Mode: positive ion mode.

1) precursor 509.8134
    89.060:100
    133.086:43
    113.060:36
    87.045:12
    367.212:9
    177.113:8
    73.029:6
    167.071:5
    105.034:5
Fragments with one fitting formula: 113.060 C6H9O2+, 89.060 C4H9O2+, 87.045 C4H7O2+, 73.029 C3H5O2+. Possible markers: 89.060 (polyethylene glycol unit). Retention time: 638 s.

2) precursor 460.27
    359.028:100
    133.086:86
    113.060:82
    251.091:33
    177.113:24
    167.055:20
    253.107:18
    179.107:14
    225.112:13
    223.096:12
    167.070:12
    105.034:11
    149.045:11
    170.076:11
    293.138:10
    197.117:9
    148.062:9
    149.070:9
Fragments with one fitting formula: 148.062 C6H6N5+, 113.060 C6H9O2+. Retention time: 638 s.

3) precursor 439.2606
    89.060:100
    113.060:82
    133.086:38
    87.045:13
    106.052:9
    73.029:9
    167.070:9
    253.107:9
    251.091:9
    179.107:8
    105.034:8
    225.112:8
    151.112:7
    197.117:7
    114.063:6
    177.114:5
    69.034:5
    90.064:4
Fragments with one fitting formula: 113.060 C6H9O2+, 89.060 C4H9O2+, 87.045 C4H7O2+, 73.029 C3H5O2+. Possible markers: 89.060 (polyethylene glycol unit). Retention time: 638 s.

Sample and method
Sample origin: Theonella swinhoei
Mass spectrometer: Q Exactive
Preparation in this study: Sponge extracts analysed by LC-MS on a Q Exactive; extraction phases and collision energy settings varied between runs.
Study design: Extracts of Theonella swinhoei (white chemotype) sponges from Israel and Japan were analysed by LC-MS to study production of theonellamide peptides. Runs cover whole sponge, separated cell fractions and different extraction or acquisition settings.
Title: Theonella swinhoei (white chemotype)
